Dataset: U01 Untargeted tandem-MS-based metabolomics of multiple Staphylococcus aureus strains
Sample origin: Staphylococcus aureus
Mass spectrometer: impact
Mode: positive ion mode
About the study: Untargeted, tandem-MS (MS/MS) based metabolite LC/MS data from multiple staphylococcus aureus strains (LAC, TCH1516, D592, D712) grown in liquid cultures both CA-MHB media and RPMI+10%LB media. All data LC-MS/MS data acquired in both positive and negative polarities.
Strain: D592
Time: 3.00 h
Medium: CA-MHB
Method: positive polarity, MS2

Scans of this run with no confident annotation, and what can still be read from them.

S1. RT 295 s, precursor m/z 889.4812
155.081 → 3; 217.133 → 8 (C13H17N2O+); 229.154 → 24 (C11H21N2O3+); 230.157 → 3; 235.144 → 3; 245.128 → 9 (C14H17N2O2+); 263.139 → 8 (C14H19N2O3+); 286.176 → 9;
337.223 → 2; 360.191 → 8; 383.229 → 100; 384.232 → 20; 385.234 → 2; 399.202 → 6; 507.260 → 3; 530.297 → 4;
627.349 → 41; 628.352 → 14; 629.356 → 3; 661.334 → 3; 790.412 → 3; 889.480 → 35 (C46H65N8O10+ precursor)
ID: Tentatively CCC(C)C(NC(=O)C1CCCN1C(=O)CNC(=O)C1CCCN1C(=O)C(Cc1ccccc1)NC(=O)C1CCCN1C(=O)C(Cc1ccc(O)cc1)NC(=O)C(N)C(C)C)C(=O)O or a related isomer (C46H64N8O10, [M+H]+). Likely class: Carboxylic acids and derivatives. Confidence 0.51.
Possible structures for C46H64N8O10 [M+H]+ (probability): 38% CCC(C)C(NC(=O)C1CCCN1C(=O)CNC(=O)C1CCCN1C(=O)C(Cc1ccccc1)NC(=O)C1CCCN1C(=O)C(Cc1ccc(O)cc1)NC(=O)C(N)C(C)C)C(=O)O | 62% something else

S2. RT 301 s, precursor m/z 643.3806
120.080 → 10 (C8H10N+); 127.085 → 24 (C6H11N2O+); 155.081 → 52 (C7H11N2O2+); 178.133 → 8 (C10H16N3+); 183.149 → 100 (C10H19N2O+); 184.152 → 11; 206.129 → 5 (C11H16N3O+); 211.144 → 79 (C11H19N2O2+);
212.145 → 8; 217.134 → 17 (C13H17N2O+); 229.155 → 12 (C11H21N2O3+); 230.114 → 5; 244.130 → 5; 245.129 → 10; 245.186 → 16 (C12H25N2O3+); 274.158 → 8 (C20H20N+);
284.138 → 22 (C16H18N3O2+); 302.149 → 14 (C16H20N3O3+); 319.214 → 9; 342.238 → 92; 343.241 → 18; 371.207 → 9; 399.204 → 15 (C21H27N4O4+); 400.203 → 4 (C18H30N3O7+);
484.291 → 11; 489.306 → 7; 512.289 → 7 (C32H38N3O3+); 643.379 → 14 (C33H51N6O7+ precursor)
ID: Tentatively CCC(C)C(NC(=O)C1CCCN1C(=O)C(Cc1ccccc1)NC(=O)C1CCCN1C(=O)CN)C(=O)NC(CC(C)C)C(=O)O or a related isomer (C33H50N6O7, [M+H]+). Likely class: Polypeptides. Confidence 0.51.
Possible structures for C33H50N6O7 [M+H]+ (probability): 9% CCC(C)C(NC(=O)C(NC(=O)C1CCCN1C(=O)C(Cc1ccccc1)NC(=O)C1CCCN1C(=O)CN)C(C)CC)C(=O)O | 3% CCC(C)C(NC(=O)C1CCCN1C(=O)C(Cc1ccccc1)NC(=O)C1CCCN1C(=O)CN)C(=O)NC(CC(C)C)C(=O)O | 88% something else

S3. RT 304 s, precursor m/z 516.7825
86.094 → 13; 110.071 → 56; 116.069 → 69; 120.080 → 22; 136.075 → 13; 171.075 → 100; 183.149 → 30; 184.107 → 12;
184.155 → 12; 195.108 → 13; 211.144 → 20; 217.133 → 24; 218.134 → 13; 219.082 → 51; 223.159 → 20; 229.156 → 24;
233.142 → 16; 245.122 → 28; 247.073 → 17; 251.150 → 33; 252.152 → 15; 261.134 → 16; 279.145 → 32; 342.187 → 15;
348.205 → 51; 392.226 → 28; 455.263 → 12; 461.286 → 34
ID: Fragments with one fitting formula: 120.080 C8H10N+, 116.069 C5H10NO2+. Possible markers: 120.080 (phenylalanine immonium). No formula scored well. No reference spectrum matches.

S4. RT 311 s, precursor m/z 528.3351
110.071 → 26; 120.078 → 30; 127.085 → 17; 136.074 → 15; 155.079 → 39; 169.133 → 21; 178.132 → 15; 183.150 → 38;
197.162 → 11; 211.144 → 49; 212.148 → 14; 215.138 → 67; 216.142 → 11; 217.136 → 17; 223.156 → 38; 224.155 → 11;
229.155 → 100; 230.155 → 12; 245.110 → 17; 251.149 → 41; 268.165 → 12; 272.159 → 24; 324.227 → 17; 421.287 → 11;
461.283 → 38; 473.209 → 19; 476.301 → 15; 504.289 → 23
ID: No formula scored well. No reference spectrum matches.

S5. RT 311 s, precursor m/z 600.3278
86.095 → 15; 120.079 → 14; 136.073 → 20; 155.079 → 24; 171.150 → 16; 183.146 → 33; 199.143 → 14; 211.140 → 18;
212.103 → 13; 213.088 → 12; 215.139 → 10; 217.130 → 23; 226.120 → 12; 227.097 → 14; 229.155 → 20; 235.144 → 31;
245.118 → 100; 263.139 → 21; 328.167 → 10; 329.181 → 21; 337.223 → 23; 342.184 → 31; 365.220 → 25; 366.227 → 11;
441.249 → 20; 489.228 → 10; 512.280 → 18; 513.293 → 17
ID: Fragments with one fitting formula: 86.095 C5H12N+. No formula scored well. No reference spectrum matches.

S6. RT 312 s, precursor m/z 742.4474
127.086 → 12 (C6H11N2O+); 155.081 → 48 (C7H11N2O2+); 183.148 → 77 (C10H19N2O+); 184.152 → 10; 211.144 → 100 (C11H19N2O2+); 212.147 → 10; 217.133 → 11 (C13H17N2O+); 229.154 → 14 (C11H21N2O3+);
230.113 → 13; 231.170 → 36 (C11H23N2O3+); 245.127 → 20 (C14H17N2O2+); 274.154 → 14 (C15H20N3O2+); 284.139 → 28; 302.149 → 33 (C16H20N3O3+); 324.227 → 37 (C17H30N3O3+); 325.229 → 9;
370.209 → 10; 371.208 → 16; 399.203 → 29; 441.307 → 92; 442.310 → 24; 484.292 → 30; 485.294 → 10; 512.286 → 32 (C27H38N5O5+);
597.376 → 20; 625.370 → 34; 626.377 → 9; 742.449 → 57 (C38H60N7O8+ precursor)
ID: Tentatively CCC(C)C(NC(=O)C(NC(=O)C1CCCN1C(=O)C(Cc1ccccc1)NC(=O)C1CCCN1C(=O)CN)C(C)CC)C(=O)NC(C(=O)O)C(C)C or a related isomer (C38H59N7O8, [M+H]+). Likely class: Polypeptides. Confidence 0.52.
Possible structures for C38H59N7O8 [M+H]+ (probability): 42% CCC(C)C(NC(=O)C(NC(=O)C1CCCN1C(=O)C(Cc1ccccc1)NC(=O)C1CCCN1C(=O)CN)C(C)CC)C(=O)NC(C(=O)O)C(C)C | 12% CCC(C)C(NC(=O)C1CCCN1C(=O)C(Cc1ccccc1)NC(=O)C1CCCN1C(=O)CN)C(=O)NC(CC(C)C)C(=O)NC(C(=O)O)C(C)C | 46% something else

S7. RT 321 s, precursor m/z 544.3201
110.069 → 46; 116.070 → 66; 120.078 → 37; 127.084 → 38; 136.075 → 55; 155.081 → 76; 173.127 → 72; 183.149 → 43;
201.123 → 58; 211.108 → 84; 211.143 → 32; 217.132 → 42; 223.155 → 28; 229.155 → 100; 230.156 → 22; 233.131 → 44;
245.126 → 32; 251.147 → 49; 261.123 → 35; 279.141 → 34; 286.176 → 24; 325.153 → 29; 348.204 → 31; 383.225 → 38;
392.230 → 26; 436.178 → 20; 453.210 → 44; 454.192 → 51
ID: Fragments with one fitting formula: 116.070 C5H10NO2+. No formula scored well. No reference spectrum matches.

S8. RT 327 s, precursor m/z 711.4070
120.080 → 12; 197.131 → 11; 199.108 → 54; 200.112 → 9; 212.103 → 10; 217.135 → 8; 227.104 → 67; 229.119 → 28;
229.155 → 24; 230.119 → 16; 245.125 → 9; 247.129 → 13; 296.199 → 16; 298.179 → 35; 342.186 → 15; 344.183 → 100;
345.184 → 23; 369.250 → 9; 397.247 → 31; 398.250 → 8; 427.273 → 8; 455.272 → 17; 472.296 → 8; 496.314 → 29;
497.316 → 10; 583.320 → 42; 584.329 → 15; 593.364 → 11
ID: Fragments with one fitting formula: 120.080 C8H10N+. No formula scored well. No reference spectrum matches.

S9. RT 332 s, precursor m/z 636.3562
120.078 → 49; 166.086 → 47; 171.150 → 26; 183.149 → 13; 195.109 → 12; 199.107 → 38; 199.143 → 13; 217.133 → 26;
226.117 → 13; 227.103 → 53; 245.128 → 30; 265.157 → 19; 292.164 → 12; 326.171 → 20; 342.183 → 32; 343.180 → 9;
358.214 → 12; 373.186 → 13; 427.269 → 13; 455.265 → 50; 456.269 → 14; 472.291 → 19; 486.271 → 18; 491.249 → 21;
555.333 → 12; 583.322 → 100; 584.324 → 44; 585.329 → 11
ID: Fragments with one fitting formula: 171.150 C9H19N2O+. No formula scored well. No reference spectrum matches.

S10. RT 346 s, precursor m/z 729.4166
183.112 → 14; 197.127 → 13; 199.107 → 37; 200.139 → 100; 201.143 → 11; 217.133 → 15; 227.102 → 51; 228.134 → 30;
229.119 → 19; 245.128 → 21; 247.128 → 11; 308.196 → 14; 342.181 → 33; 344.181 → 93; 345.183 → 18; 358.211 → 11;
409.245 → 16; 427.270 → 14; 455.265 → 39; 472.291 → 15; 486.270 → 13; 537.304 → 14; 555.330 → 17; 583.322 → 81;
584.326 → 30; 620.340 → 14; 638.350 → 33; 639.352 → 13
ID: Losses from the precursor: C3H9NO2 to 638.350. No formula scored well. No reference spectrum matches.

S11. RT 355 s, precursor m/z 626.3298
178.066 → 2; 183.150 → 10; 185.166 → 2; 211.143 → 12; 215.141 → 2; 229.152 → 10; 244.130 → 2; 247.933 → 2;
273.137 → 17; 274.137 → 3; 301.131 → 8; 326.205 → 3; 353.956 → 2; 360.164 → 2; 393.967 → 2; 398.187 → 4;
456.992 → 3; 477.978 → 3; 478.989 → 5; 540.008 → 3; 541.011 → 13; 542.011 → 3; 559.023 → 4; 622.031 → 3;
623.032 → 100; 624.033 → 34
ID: Ion C31H44N7O7+, likely [M+H]+ of C31H43N7O7; structure open. Much of the strong signal is not assigned to this ion.

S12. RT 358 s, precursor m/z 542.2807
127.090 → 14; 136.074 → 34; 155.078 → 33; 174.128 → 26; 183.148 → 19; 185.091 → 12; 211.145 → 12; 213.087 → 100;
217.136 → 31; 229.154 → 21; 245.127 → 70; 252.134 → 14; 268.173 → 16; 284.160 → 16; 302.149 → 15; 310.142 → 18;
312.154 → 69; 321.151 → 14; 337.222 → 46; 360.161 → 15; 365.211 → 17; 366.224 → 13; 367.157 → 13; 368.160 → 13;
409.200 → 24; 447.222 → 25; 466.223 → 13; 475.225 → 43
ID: No formula scored well. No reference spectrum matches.

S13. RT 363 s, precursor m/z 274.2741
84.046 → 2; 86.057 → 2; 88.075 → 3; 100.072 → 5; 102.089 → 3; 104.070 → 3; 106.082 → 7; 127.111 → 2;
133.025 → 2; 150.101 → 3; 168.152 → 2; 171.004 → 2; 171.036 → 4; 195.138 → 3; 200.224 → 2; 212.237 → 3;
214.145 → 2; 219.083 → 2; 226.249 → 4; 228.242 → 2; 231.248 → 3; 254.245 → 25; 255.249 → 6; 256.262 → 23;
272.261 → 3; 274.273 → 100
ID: Ion formula C16H36NO2+; adduct and structure open. This scan alone may not settle the call.

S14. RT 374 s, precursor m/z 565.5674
281.296 → 18 (C18H37N2+); 282.279 → 100 (C18H36NO+); 283.281 → 17; 299.305 → 17 (C18H39N2O+); 300.311 → 6; 309.326 → 17 (C20H41N2+); 310.311 → 88 (C20H40NO+); 311.314 → 21;
312.312 → 3; 327.338 → 19; 328.340 → 4; 565.568 → 11 (C36H73N2O2+ precursor)
ID: Likely N-[2-(hexadecanoylamino)ethyl]octadecanamide, CCCCCCCCCCCCCCCCCC(=O)NCCNC(=O)CCCCCCCCCCCCCCC or a close isomer (C36H72N2O2, [M+H]+). Likely class: Fatty Acyls. Confidence 0.73.
Possible structures for C36H72N2O2 [M+H]+ (probability): 73% N-[2-(hexadecanoylamino)ethyl]octadecanamide, CCCCCCCCCCCCCCCCCC(=O)NCCNC(=O)CCCCCCCCCCCCCCC | 27% something else

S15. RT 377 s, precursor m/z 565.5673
281.295 → 16 (C18H37N2+); 282.279 → 100 (C18H36NO+); 283.282 → 26; 299.305 → 23 (C18H39N2O+); 300.307 → 4; 309.326 → 17 (C20H41N2+); 310.311 → 100 (C20H40NO+); 311.313 → 17;
312.317 → 3; 327.337 → 18 (C20H43N2O+); 328.341 → 5; 565.562 → 7 (C36H73N2O2+ precursor)
ID: Likely N-[2-(hexadecanoylamino)ethyl]octadecanamide, CCCCCCCCCCCCCCCCCC(=O)NCCNC(=O)CCCCCCCCCCCCCCC or a close isomer (C36H72N2O2, [M+H]+). Likely class: Fatty Acyls. Confidence 0.73.
Possible structures for C36H72N2O2 [M+H]+ (probability): 73% N-[2-(hexadecanoylamino)ethyl]octadecanamide, CCCCCCCCCCCCCCCCCC(=O)NCCNC(=O)CCCCCCCCCCCCCCC | 27% something else

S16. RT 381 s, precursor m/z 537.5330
281.297 → 18; 282.279 → 100 (C18H36NO+); 283.284 → 14; 284.285 → 3; 299.302 → 11 (C18H39N2O+); 300.314 → 3; 310.310 → 3; 537.532 → 4 (C34H69N2O2+ precursor)
ID: Tentatively N-[2-(hexadecanoylamino)ethyl]hexadecanamide, CCCCCCCCCCCCCCCC(=O)NCCNC(=O)CCCCCCCCCCCCCCC or a related isomer (C34H68N2O2, [M+H]+). Likely class: Fatty Acyls. Confidence 0.67.
Possible structures for C34H68N2O2 [M+H]+ (probability): 67% N-[2-(hexadecanoylamino)ethyl]hexadecanamide, CCCCCCCCCCCCCCCC(=O)NCCNC(=O)CCCCCCCCCCCCCCC | 33% something else

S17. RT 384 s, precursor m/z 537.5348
281.296 → 20 (C18H37N2+); 282.279 → 100 (C18H36NO+); 283.284 → 21; 299.062 → 3; 299.307 → 18; 300.310 → 6; 537.534 → 3 (C34H69N2O2+ precursor)
ID: Tentatively N-[2-(hexadecanoylamino)ethyl]hexadecanamide, CCCCCCCCCCCCCCCC(=O)NCCNC(=O)CCCCCCCCCCCCCCC or a related isomer (C34H68N2O2, [M+H]+). Likely class: Fatty Acyls. Confidence 0.68.
Possible structures for C34H68N2O2 [M+H]+ (probability): 68% N-[2-(hexadecanoylamino)ethyl]hexadecanamide, CCCCCCCCCCCCCCCC(=O)NCCNC(=O)CCCCCCCCCCCCCCC | 32% something else

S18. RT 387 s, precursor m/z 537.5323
281.054 → 2; 281.291 → 14; 282.280 → 100 (C18H36NO+); 283.284 → 22; 284.289 → 3; 299.307 → 23; 300.309 → 5; 327.956 → 2
ID: Tentatively N-[2-(hexadecanoylamino)ethyl]hexadecanamide, CCCCCCCCCCCCCCCC(=O)NCCNC(=O)CCCCCCCCCCCCCCC or a related isomer (C34H68N2O2, [M+H]+). Likely class: Fatty Acyls. This scan alone may not settle the call. Confidence 0.59.
Possible structures for C34H68N2O2 [M+H]+ (probability): 59% N-[2-(hexadecanoylamino)ethyl]hexadecanamide, CCCCCCCCCCCCCCCC(=O)NCCNC(=O)CCCCCCCCCCCCCCC | 41% something else

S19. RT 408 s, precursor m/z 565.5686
281.294 → 18 (C18H37N2+); 282.279 → 100 (C18H36NO+); 283.281 → 17; 284.288 → 2; 299.305 → 19 (C18H39N2O+); 300.309 → 4; 309.326 → 18 (C20H41N2+); 310.311 → 92 (C20H40NO+);
311.315 → 21; 327.336 → 18 (C20H43N2O+); 328.342 → 3; 565.563 → 4 (C36H73N2O2+ precursor)
ID: Likely N-[2-(hexadecanoylamino)ethyl]octadecanamide, CCCCCCCCCCCCCCCCCC(=O)NCCNC(=O)CCCCCCCCCCCCCCC or a close isomer (C36H72N2O2, [M+H]+). Likely class: Fatty Acyls. Confidence 0.73.
Possible structures for C36H72N2O2 [M+H]+ (probability): 73% N-[2-(hexadecanoylamino)ethyl]octadecanamide, CCCCCCCCCCCCCCCCCC(=O)NCCNC(=O)CCCCCCCCCCCCCCC | 27% something else
